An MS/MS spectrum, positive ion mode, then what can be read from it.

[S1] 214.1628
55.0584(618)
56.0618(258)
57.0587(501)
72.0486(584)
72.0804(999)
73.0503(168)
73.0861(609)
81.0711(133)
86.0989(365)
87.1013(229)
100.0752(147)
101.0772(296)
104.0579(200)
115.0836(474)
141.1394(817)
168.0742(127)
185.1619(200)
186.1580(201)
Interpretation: Low-mass fragments fit 81.0711 C6H9+, 72.0804 C4H10N+. tR 12.1 min.

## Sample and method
Source given for the study: vinegar
Acquired on: Agilent 5977B,  TripleTOF5600
Material: commercial vinegar
Title: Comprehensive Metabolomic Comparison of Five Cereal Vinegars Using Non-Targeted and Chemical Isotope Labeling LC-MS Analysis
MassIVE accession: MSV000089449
